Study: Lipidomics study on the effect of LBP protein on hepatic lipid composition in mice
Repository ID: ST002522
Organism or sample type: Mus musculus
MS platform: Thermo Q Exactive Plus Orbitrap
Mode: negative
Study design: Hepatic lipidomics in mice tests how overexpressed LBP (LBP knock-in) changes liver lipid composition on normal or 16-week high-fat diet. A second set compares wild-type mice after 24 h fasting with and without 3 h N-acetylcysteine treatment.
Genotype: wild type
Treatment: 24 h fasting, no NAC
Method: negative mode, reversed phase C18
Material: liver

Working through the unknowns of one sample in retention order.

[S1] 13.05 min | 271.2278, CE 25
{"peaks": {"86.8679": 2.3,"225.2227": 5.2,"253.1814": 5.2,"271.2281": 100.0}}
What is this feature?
The ion is C16H31O3-.

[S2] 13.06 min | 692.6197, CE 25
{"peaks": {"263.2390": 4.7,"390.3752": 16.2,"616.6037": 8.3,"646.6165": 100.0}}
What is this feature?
The ion is C43H82NO5-.

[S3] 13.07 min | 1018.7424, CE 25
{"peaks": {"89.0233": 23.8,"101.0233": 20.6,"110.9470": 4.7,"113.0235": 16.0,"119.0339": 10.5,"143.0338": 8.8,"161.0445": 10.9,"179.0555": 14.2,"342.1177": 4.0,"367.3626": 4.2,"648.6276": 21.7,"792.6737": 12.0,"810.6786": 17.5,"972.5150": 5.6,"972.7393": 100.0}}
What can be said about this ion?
The ion is C55H104NO15-.

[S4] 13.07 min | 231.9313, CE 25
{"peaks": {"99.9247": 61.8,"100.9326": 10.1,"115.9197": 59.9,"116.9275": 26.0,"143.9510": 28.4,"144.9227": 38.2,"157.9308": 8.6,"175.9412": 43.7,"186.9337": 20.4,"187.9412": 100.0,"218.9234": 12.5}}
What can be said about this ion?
Reads as inorganic or metal-containing ion. Confidence 0.80.

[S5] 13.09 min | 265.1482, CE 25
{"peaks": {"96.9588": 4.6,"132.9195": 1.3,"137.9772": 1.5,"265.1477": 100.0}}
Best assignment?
Best ion formula, uncertain: C12H25O4S-. A better scan would help confirm this.

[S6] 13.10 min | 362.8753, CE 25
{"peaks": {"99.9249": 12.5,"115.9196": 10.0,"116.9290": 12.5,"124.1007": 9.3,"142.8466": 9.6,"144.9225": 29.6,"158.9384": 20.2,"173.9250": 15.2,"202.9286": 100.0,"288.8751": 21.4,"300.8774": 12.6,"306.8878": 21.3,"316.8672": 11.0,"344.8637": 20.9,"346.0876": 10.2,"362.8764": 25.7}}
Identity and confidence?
Reads as inorganic or metal-containing ion. Confidence 0.80.

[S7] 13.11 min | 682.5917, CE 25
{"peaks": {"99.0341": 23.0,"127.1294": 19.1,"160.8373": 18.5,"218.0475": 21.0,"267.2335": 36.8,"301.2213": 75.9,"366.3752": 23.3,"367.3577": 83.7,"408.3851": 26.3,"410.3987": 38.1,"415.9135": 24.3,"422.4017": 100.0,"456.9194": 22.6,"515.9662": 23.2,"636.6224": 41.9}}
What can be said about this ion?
Best ion formula, uncertain: C42H81ClNO3-. Another ion of the same compound would help confirm this.

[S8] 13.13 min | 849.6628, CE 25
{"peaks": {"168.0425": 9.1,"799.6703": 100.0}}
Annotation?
Best ion formula, uncertain: C47H95ClN2O6P-.

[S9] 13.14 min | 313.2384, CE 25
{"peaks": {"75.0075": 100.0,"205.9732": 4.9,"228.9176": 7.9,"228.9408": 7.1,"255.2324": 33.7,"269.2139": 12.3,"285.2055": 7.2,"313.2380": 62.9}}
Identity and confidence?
C18H33O4-; most likely C18H34O4 as [M-H]-. No structure assigned.

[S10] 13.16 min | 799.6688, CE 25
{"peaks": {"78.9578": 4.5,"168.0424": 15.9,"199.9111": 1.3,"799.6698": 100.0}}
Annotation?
C46H92N2O6P-; most likely C46H93N2O6P as [M-H]-. No structure assigned. Confidence 0.84.
Peak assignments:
  m/z 168.0424 C4H11NO4P-
  m/z 799.6698 C46H92N2O6P- (precursor)

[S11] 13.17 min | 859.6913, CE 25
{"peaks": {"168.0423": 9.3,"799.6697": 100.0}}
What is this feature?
C48H96N2O8P-; most likely C47H95N2O6P as [M+HCOO]-. No structure assigned. Confidence 0.90.
Peak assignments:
  m/z 168.0423 C4H11NO4P-
  m/z 799.6697 C46H92N2O6P- (loss of C2H4O2)

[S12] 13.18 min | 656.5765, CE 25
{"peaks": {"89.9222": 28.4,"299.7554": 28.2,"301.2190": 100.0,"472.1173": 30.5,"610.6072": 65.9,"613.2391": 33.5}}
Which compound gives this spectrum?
Best ion formula, uncertain: C40H79ClNO3-. Another ion of the same compound would help confirm this. Much of the strong signal is not assigned to this ion.

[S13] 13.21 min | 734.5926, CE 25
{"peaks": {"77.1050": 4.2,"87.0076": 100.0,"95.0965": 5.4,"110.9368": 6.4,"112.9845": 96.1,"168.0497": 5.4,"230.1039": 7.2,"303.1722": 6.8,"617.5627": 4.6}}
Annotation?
Best ion formula, uncertain: C42H81NNaO7-. Another ion of the same compound would help confirm this.

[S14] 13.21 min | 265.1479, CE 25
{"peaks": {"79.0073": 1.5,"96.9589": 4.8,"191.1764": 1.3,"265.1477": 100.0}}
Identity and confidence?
Best ion formula, uncertain: C12H25O4S-.

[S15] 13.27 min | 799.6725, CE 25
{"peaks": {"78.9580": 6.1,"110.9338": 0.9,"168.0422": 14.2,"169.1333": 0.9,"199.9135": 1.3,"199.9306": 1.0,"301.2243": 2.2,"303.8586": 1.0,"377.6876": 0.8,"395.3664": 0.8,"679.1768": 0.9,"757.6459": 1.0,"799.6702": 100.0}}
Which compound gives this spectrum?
C46H92N2O6P-; most likely C46H93N2O6P as [M-H]-. No structure assigned. Confidence 0.81.
Peak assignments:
  m/z 168.0422 C4H11NO4P-
  m/z 757.6459 C45H90O6P- (loss of CH2N2)
  m/z 799.6702 C46H92N2O6P- (precursor)

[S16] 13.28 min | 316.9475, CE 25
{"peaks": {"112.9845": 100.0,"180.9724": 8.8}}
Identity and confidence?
Reads as inorganic or metal-containing ion. Confidence 0.65.

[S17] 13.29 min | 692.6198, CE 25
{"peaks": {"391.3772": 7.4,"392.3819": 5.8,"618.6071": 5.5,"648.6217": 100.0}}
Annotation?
Best ion formula, uncertain: C43H82NO5-.

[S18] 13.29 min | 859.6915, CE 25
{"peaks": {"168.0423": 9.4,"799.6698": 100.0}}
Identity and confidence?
C48H96N2O8P-; most likely C47H95N2O6P as [M+HCOO]-. No structure assigned. Confidence 0.90.
Peak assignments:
  m/z 168.0423 C4H11NO4P-
  m/z 799.6698 C46H92N2O6P- (loss of C2H4O2)

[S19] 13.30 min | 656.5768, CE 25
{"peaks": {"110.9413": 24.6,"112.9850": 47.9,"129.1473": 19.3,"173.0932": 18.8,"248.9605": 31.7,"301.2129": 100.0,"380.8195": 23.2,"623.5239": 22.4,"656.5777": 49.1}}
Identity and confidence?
Best ion formula, uncertain: C40H79ClNO3-. Another ion of the same compound would help confirm this. Much of the strong signal is not assigned to this ion.

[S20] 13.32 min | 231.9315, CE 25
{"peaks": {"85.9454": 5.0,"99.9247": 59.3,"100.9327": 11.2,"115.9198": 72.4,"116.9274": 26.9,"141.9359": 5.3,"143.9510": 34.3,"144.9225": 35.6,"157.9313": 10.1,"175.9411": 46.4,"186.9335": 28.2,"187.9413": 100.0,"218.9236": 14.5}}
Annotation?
Reads as inorganic or metal-containing ion. Confidence 0.80.

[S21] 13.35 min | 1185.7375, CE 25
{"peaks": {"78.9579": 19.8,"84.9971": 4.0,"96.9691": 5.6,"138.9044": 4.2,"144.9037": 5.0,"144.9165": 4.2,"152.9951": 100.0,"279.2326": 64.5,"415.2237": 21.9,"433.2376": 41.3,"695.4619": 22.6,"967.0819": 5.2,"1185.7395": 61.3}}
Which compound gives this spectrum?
C63H111O16P2-; most likely C63H112O16P2 as [M-H]-. No structure assigned. Likely class: Glycerophospholipids. Confidence 0.74.
Peak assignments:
  m/z 96.9691 H2O4P-
  m/z 152.9951 C3H6O5P-
  m/z 279.2326 C18H31O2-
  m/z 433.2376 C28H33O4-
  m/z 695.4619 C32H73O11P2-
  m/z 1185.7395 C63H111O16P2- (precursor)
Candidates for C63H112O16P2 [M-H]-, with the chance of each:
  CCCCCC=CCC=CCCCCCCCC(=O)OCC(O)COP(=O)(O)OCC(O)COP(=O)(O)OCC(COC(=O)CCCCCCCC=CCC=CCCCCC)OC(=O)CCCCCCCC=CCC=CCCCCC: 0.43
  1,2,2'-trilinoleoyl-,1'-monolysocardiolipin, CCCCCC=CCC=CCCCCCCCC(=O)OCC(COP(=O)(O)OCC(O)COP(=O)(O)OCC(CO)OC(=O)CCCCCCCC=CCC=CCCCCC)OC(=O)CCCCCCCC=CCC=CCCCCC: 0.15
  something else: 0.42

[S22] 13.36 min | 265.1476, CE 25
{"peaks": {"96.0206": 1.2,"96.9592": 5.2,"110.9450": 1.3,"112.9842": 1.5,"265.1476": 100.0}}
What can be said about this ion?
C12H25O4S-; most likely C12H26O4S as [M-H]-. No structure assigned. Likely class: Organic sulfuric acids and derivatives. A better scan would help confirm this. Confidence 0.77.
Peak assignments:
  m/z 96.0206 C5H4O2-•
  m/z 96.9592 HO4S- (loss of C12H24)
  m/z 265.1476 C12H25O4S- (precursor)
Candidates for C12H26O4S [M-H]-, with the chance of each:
  Dodecyl sulfate, CCCCCCCCCCCCOS(=O)(=O)O: 0.34
  something else: 0.66
